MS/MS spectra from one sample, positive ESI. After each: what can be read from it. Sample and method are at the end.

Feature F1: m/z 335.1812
60.045:3 | 69.070:3 | 70.065:18 C4H8N+ | 72.081:8 C4H10N+ | 84.045:3 | 84.081:11 C5H10N+ | 86.097:22 C5H12N+ | 110.071:5 | 122.060:33 C7H8NO+ | 124.076:18 C7H10NO+ | 127.087:7 C6H11N2O+ | 129.102:7 | 132.102:13 C6H14NO2+ | 140.071:11 C7H10NO2+ loss of C7H17NO5 | 155.082:5 C7H11N2O2+ loss of C7H16O5 | 157.134:6 C8H17N2O+ loss of C6H10O6 | 158.081:27 C7H12NO3+ loss of C7H15NO4 | 164.108:4 C10H14NO+ loss of C4H13NO6 | 203.139:8 C9H19N2O3+ loss of C5H8O4 | 213.124:5 C10H17N2O3+ loss of C4H10O4 | 215.139:4 | 235.144:38 C13H19N2O2+ loss of CH8O5 | 236.148:7 | 253.154:5 C13H21N2O3+ loss of CH6O4 | 281.149:100 C14H21N2O4+ loss of 3 H2O | 282.153:19 | 299.159:9 C14H23N2O5+ loss of 2 H2O | 317.171:9 C14H25N2O6+ loss of H2O
ID: Ion C14H27N2O7+, likely [M+H]+ of C14H26N2O7; structure open. Confidence 0.72. Observed at 0.7 min.

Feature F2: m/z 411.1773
58.066:14 C3H8N+ | 70.065:21 C4H8N+ | 72.081:100 C4H10N+ | 74.060:11 C3H8NO+ | 81.034:11 C5H5O+ | 84.044:18 C4H6NO+ | 84.081:19 C5H10N+ | 86.097:30 C5H12N+ | 90.055:11 C3H8NO2+ | 102.055:20 C4H8NO2+ | 116.070:18 C5H10NO2+ | 120.081:17 | 129.102:11 | 136.076:60 C8H10NO+ | 140.070:11 C7H10NO2+ | 150.091:14 C9H12NO+ | 201.087:16 C8H13N2O4+ | 203.103:23 C8H15N2O4+ | 231.097:13 C9H15N2O5+ loss of C10H12O3 | 235.144:29 C13H19N2O2+ loss of C6H8O6 | 250.107:37 C13H16NO4+ loss of C6H11NO4 | 280.117:20 C14H18NO5+ loss of C5H9NO3 | 315.132:24 C17H19N2O4+ loss of C2H8O4 | 327.137:28 | 357.146:31 C19H21N2O5+ loss of 3 H2O | 375.156:48 C19H23N2O6+ loss of 2 H2O | 393.167:26 C19H25N2O7+ loss of H2O | 411.176:14 precursor
ID: Tentative composition C19H27N2O8+. A better scan would help confirm this. Confidence 0.68. Observed at 0.7 min.
Ranked candidates for C19H26N2O8 [M+H]+: O=C(O)C1CCCN1C(=O)C(Cc1ccc(O)cc1)NCC1(O)OCC(O)C1O (in silico) (0.11) | something else (0.89)

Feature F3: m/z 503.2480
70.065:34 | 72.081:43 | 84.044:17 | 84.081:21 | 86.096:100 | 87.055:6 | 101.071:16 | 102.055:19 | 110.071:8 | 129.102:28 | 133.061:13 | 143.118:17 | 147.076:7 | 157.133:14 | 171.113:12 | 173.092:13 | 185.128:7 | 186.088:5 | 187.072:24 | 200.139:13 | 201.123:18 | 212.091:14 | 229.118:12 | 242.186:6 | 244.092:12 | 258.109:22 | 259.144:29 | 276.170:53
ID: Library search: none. Formula: undetermined. By mass alone: 102.055 C4H8NO2+, 101.071 C4H9N2O+, 87.055 C3H7N2O+, 86.096 C5H12N+, 84.081 C5H10N+, 84.044 C4H6NO+, 72.081 C4H10N+, 70.065 C4H8N+. Observed at 0.7 min.

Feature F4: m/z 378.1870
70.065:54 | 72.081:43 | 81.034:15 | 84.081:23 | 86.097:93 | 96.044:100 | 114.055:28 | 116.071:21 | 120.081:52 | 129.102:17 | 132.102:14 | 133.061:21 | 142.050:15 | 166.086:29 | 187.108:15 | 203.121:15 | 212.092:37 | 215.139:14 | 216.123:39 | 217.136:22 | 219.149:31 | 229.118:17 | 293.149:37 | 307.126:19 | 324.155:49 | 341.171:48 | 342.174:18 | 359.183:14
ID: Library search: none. Ranked ion formulas (unconfirmed): C15H28N3O8+ (score 0.10, explains 87%). Mass differences fit 3 H2O to 324.155. By mass alone: 142.050 C6H8NO3+, 116.071 C5H10NO2+, 114.055 C5H8NO2+, 86.097 C5H12N+, 84.081 C5H10N+, 72.081 C4H10N+, 70.065 C4H8N+. Observed at 0.7 min.

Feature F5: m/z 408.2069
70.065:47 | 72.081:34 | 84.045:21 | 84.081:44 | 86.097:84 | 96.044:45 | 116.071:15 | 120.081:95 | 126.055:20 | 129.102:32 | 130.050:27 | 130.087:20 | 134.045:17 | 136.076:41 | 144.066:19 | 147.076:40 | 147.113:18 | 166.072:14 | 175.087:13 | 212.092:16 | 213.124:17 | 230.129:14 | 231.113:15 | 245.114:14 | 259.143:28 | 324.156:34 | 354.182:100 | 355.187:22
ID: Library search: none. Formula: undetermined. By mass alone: 144.066 C6H10NO3+, 130.050 C5H8NO3+, 116.071 C5H10NO2+, 86.097 C5H12N+, 84.081 C5H10N+, 84.045 C4H6NO+, 72.081 C4H10N+, 70.065 C4H8N+. Observed at 0.7 min.

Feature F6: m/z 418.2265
58.066:20 C3H8N+ | 70.065:22 C4H8N+ | 72.081:96 C4H10N+ | 74.060:18 C3H8NO+ | 84.045:13 C4H6NO+ | 84.081:10 C5H10N+ | 86.097:100 C5H12N+ | 87.055:10 C3H7N2O+ | 101.071:12 C4H9N2O+ | 120.065:7 | 129.102:10 | 134.060:10 C8H8NO+ | 143.118:18 C7H15N2O+ | 148.060:11 C5H10NO4+ | 157.134:7 C8H17N2O+ | 159.077:8 C6H11N2O3+ | 171.112:10 C8H15N2O2+ | 173.128:88 C8H17N2O2+ | 185.165:13 C10H21N2O+ | 187.071:17 C7H11N2O4+ | 187.144:20 C9H19N2O2+ | 201.123:61 C9H17N2O3+ | 204.098:10 C7H14N3O4+ | 215.139:13 C10H19N2O3+ | 219.134:32 C9H19N2O4+ loss of C8H13N3O3 | 247.130:10 C10H19N2O5+ loss of C7H13N3O2 | 333.165:9 C14H25N2O7+ loss of C3H7N3 | 386.192:7
ID: Ion C17H32N5O7+, likely [M+H]+ of C17H31N5O7; structure open. A better scan would help confirm this. Confidence 0.82. Observed at 0.7 min.
Ranked candidates for C17H31N5O7 [M+H]+: CC(C)CC(NC(=O)C(CCC(N)=O)NC(=O)C(N)CO)C(=O)NC(C)C(=O)O (in silico) (0.12) | something else (0.88)

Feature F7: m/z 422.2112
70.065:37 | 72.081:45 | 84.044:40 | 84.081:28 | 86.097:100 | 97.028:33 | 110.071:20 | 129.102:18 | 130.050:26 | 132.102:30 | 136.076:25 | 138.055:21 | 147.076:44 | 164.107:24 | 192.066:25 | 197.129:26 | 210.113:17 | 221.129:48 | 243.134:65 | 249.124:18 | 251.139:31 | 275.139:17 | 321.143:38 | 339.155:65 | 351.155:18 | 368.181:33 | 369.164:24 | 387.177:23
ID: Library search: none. Ranked ion formulas (unconfirmed): C21H32N3O4S+ (score 0.49, explains 100%); C17H32N3O9+ (score 0.33, explains 95%). Mass differences fit H2O + NH3 to 387.177, 3 H2O to 368.181. By mass alone: 130.050 C5H8NO3+, 86.097 C5H12N+, 84.081 C5H10N+, 84.044 C4H6NO+, 72.081 C4H10N+, 70.065 C4H8N+. Observed at 0.7 min.

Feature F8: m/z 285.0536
70.065:10 C4H8N+ | 72.081:7 | 84.081:3 | 86.097:9 | 108.044:3 | 110.071:2 | 116.071:10 C5H10NO2+ loss of C6H3NO3S | 143.118:5 | 144.081:3 | 146.060:24 C9H8NO+ loss of C2H5NO4S | 147.063:3 | 156.077:2 | 159.092:4 C10H11N2+ tryptophan immonium | 173.092:5 | 188.071:100 C11H10NO2+ (piece *C(Cc1c[nH]c2ccccc12)C(=O)O) | 189.074:13 | 203.081:3 | 205.097:19 C11H13N2O2+ (piece *NC(Cc1c[nH]c2ccccc12)C(=O)O) | 206.101:2 | 221.129:4 | 266.138:4 | 267.135:2
ID: [M+H]+ of C11H12N2O5S, probably 3-(1H-indol-3-yl)-2-(sulfoamino)propanoic acid, O=C(O)C(Cc1c[nH]c2ccccc12)NS(=O)(=O)O. Confidence 0.73. Observed at 0.7 min.
Ranked candidates for C11H12N2O5S [M+H]+: 3-(1H-indol-3-yl)-2-(sulfoamino)propanoic acid, O=C(O)C(Cc1c[nH]c2ccccc12)NS(=O)(=O)O (0.73) | something else (0.27)

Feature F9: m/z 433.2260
70.065:25 C4H8N+ | 72.081:43 C4H10N+ | 74.060:17 C3H8NO+ | 84.045:14 C4H6NO+ | 84.081:11 C5H10N+ | 86.097:100 C5H12N+ | 101.071:11 C4H9N2O+ | 102.055:12 C4H8NO2+ | 110.071:11 C5H8N3+ | 116.071:7 C5H10NO2+ | 120.066:12 | 129.102:11 | 143.118:8 C7H15N2O+ | 148.061:16 C5H10NO4+ | 157.134:20 C8H17N2O+ | 173.129:9 C8H17N2O2+ | 183.113:10 C9H15N2O2+ | 185.128:13 C9H17N2O2+ | 185.165:10 C10H21N2O+ | 187.108:11 C8H15N2O3+ | 187.144:22 C9H19N2O2+ | 201.087:7 C8H13N2O4+ | 201.122:15 C9H17N2O3+ | 215.139:16 C10H19N2O3+ | 217.134:8 C13H17N2O+ | 219.098:11 C8H15N2O5+ | 231.098:12 C9H15N2O5+ | 249.109:8 C9H17N2O6+ loss of C9H16N2O2
ID: Tentative composition C18H33N4O8+. A better scan would help confirm this. Confidence 0.73. Observed at 0.8 min.

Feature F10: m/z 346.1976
60.045:8 C2H6NO+ | 70.065:6 C4H8N+ | 72.081:73 C4H10N+ | 74.060:9 C3H8NO+ | 84.045:5 C4H6NO+ | 84.081:7 C5H10N+ | 86.097:100 C5H12N+ | 87.100:5 | 105.066:7 C3H9N2O2+ | 118.086:7 C5H12NO2+ | 129.102:5 | 132.102:7 C6H14NO2+ | 143.081:6 C6H11N2O2+ | 171.077:6 C7H11N2O3+ loss of C8H17NO3 | 182.129:5 C9H16N3O+ loss of C6H12O5 | 183.113:6 C9H15N2O2+ loss of C6H13NO4 | 185.165:70 C10H21N2O+ loss of C5H7NO5 | 186.112:20 C9H16NO3+ loss of C6H12N2O3 | 186.168:9 | 188.103:8 C7H14N3O3+ loss of C8H14O3 | 213.160:26 C11H21N2O2+ loss of C4H7NO4 | 215.139:4 C10H19N2O3+ loss of C5H9NO3 | 216.098:15 C8H14N3O4+ loss of C7H14O2 | 247.129:12 C10H19N2O5+ loss of C5H9NO | 284.160:5 C13H22N3O4+ loss of C2H6O2 | 293.149:10 C15H21N2O4+ loss of 2 H2O + NH3 | 311.160:11 C15H23N2O5+ loss of H2O + NH3 | 329.179:11
ID: Ion C15H28N3O6+, likely [M+H]+ of C15H27N3O6; structure open. Confidence 0.97. Observed at 0.8 min.
Ranked candidates for C15H27N3O6 [M+H]+: Val-Leu-Asp, CC(C)CC(NC(=O)C(N)C(C)C)C(=O)NC(CC(=O)O)C(=O)O (0.11) | Val-Ile-Asp, CCC(C)C(NC(=O)C(N)C(C)C)C(=O)NC(CC(=O)O)C(=O)O (0.05) | Leu-Val-Asp, CC(C)CC(N)C(=O)NC(C(=O)NC(CC(=O)O)C(=O)O)C(C)C (0.03) | something else (0.81)

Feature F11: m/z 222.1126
58.066:37 C3H8N+ loss of C9H8O3 | 59.074:4 | 70.066:8 C4H8N+ loss of C8H8O3 | 72.081:7 C4H10N+ loss of C8H6O3 | 73.029:4 | 84.081:8 C5H10N+ loss of C7H6O3 | 86.097:14 C5H12N+ loss of C7H4O3 | 90.977:10 | 91.054:10 C7H7+ loss of C5H9NO3 | 107.049:2 | 119.049:39 C8H7O+ loss of C4H9NO2 | 119.073:2 | 120.081:10 | 129.102:9 | 135.044:9 C8H7O2+ loss of C4H9NO | 144.048:5 | 146.063:49 | 149.060:6 C9H9O2+ loss of C3H7NO | 158.097:17 C11H12N+ loss of CH2O2 + H2O | 162.055:2 | 163.039:14 C9H7O3+ loss of C3H9N | 176.073:2 | 176.107:100 C11H14NO+ loss of CH2O2 | 177.110:12 | 178.123:40 C11H16NO+ loss of CO2 | 179.127:2 | 206.118:31 | 222.113:79 precursor
ID: Ion C12H16NO3+, likely [M+H]+ of C12H15NO3; structure open. Confidence 0.74. Observed at 0.8 min.

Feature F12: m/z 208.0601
72.081:3 | 84.081:2 | 84.960:8 | 86.097:2 | 129.102:3 | 143.997:2 | 146.060:13 C9H8NO+ loss of CH2O3 | 149.060:2 | 162.055:100 C9H8NO2+ loss of CH2O2 | 163.059:11 | 177.054:2 | 184.969:3 | 190.050:8 C10H8NO3+ loss of H2O
ID: Ion C10H10NO4+, likely [M+H]+ of C10H9NO4; structure open. Confidence 0.89. Observed at 0.8 min.

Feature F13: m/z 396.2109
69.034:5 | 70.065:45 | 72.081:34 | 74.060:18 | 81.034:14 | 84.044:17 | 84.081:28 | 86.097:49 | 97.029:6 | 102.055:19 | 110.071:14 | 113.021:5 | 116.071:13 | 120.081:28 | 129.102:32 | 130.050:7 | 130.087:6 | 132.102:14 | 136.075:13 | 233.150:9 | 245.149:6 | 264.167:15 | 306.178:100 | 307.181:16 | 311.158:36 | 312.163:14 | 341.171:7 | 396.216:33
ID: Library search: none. Formula: undetermined. Mass differences fit C5H8O4 to 264.167. By mass alone: 130.050 C5H8NO3+, 116.071 C5H10NO2+, 102.055 C4H8NO2+, 86.097 C5H12N+, 84.081 C5H10N+, 84.044 C4H6NO+, 74.060 C3H8NO+, 72.081 C4H10N+, 70.065 C4H8N+. Observed at 0.8 min.

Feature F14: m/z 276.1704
60.045:29 C2H6NO+ | 70.065:15 C4H8N+ | 72.081:16 C4H10N+ | 84.045:8 C4H6NO+ loss of C11H16N2O | 84.081:26 C5H10N+ loss of C10H12N2O2 | 86.097:100 C5H12N+ loss of C10H10N2O2 | 87.100:3 | 91.054:8 C7H7+ loss of C8H15N3O2 | 100.076:54 C5H10NO+ loss of C10H12N2O | 110.071:10 C5H8N3+ loss of C10H14O2 | 117.066:25 C4H9N2O2+ loss of C11H13N | 118.086:70 C5H12NO2+ loss of C10H10N2 | 120.081:18 | 129.102:16 | 130.086:3 | 132.102:58 C6H14NO2+ loss of C9H8N2 | 136.076:7 C8H10NO+ loss of C7H12N2O | 138.055:12 C7H8NO2+ loss of C8H14N2 | 143.118:25 C7H15N2O+ loss of C8H7NO | 145.061:31 | 156.077:4 | 175.087:9 C10H11N2O+ loss of C5H11NO | 189.123:29 | 231.149:7 C14H19N2O+ loss of CH3NO | 235.169:6 | 259.143:35 C15H19N2O2+ loss of NH3 | 260.147:9 | 276.172:27 precursor
ID: Tentative composition C15H22N3O2+. Confidence 0.79. Observed at 0.8 min.

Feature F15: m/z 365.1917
58.066:11 C3H8N+ | 69.034:9 C4H5O+ | 70.065:23 C4H8N+ | 72.081:15 C4H10N+ | 74.060:11 C3H8NO+ | 84.045:10 C4H6NO+ | 84.081:13 C5H10N+ | 86.097:52 C5H12N+ | 98.060:11 C5H8NO+ | 110.060:10 C6H8NO+ | 110.071:15 | 124.076:14 C7H10NO+ | 132.102:19 C6H14NO2+ | 136.040:10 C7H6NO2+ | 152.071:10 C8H10NO2+ | 154.050:12 C7H8NO3+ | 154.086:12 C8H12NO2+ | 170.081:10 C8H12NO3+ loss of C7H17NO5 | 215.138:12 C10H19N2O3+ loss of C5H10O5 | 223.156:12 | 251.150:12 C11H23O6+ loss of C4H6N2O2 | 265.154:26 C14H21N2O3+ loss of CH8O5 | 267.134:14 C13H19N2O4+ loss of C2H10O4 | 281.149:32 C14H21N2O4+ loss of CH8O4 | 311.160:100 C15H23N2O5+ loss of 3 H2O | 312.163:16 | 329.171:20 C15H25N2O6+ loss of 2 H2O | 347.182:11 C15H27N2O7+ loss of H2O
ID: Ion C15H29N2O8+, likely [M+H]+ of C15H28N2O8; structure open. Confidence 0.74. Observed at 0.8 min.

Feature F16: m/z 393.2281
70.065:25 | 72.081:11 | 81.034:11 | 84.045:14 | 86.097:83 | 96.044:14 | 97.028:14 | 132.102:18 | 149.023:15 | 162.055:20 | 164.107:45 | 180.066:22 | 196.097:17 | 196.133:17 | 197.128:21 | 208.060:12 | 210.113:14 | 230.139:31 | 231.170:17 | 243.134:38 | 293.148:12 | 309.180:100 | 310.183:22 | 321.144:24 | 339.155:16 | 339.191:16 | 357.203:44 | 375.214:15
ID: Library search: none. Formula: undetermined. By mass alone: 86.097 C5H12N+, 84.045 C4H6NO+, 72.081 C4H10N+, 70.065 C4H8N+. Observed at 0.8 min.

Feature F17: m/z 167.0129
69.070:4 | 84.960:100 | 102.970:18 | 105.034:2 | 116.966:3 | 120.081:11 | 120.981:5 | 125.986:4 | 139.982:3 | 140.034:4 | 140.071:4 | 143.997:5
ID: Likely calcium adduct ion: CaC5H7N2O2+. Confidence 0.86. Observed at 0.8 min.

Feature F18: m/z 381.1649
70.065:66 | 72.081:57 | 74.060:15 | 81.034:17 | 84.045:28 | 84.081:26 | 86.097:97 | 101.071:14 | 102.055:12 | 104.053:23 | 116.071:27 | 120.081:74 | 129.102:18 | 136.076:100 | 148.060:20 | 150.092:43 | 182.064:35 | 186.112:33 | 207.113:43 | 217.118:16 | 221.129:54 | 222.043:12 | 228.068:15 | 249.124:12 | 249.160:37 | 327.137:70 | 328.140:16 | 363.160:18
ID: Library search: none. Formula: undetermined. Mass differences fit C5H8O4 to 249.124. By mass alone: 116.071 C5H10NO2+, 102.055 C4H8NO2+, 101.071 C4H9N2O+, 86.097 C5H12N+, 84.081 C5H10N+, 84.045 C4H6NO+, 74.060 C3H8NO+, 72.081 C4H10N+, 70.065 C4H8N+. Observed at 0.8 min.

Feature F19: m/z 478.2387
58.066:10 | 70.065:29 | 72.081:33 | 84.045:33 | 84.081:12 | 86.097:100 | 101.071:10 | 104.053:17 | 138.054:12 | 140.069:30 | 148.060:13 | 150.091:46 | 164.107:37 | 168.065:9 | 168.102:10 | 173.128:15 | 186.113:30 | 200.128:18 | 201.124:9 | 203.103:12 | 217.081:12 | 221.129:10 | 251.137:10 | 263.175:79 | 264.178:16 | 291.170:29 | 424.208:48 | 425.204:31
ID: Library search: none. Formula: undetermined. Mass differences fit 3 H2O to 424.208. By mass alone: 101.071 C4H9N2O+, 86.097 C5H12N+, 84.081 C5H10N+, 84.045 C4H6NO+, 72.081 C4H10N+, 70.065 C4H8N+, 58.066 C3H8N+. Observed at 0.8 min.

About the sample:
Organism or sample type: Mus musculus
Mass spectrometer: Q Exactive
Method: C18 UHPLC, Q Exactive, positive mode
Strain: C57BL/6N
Material: feces
Data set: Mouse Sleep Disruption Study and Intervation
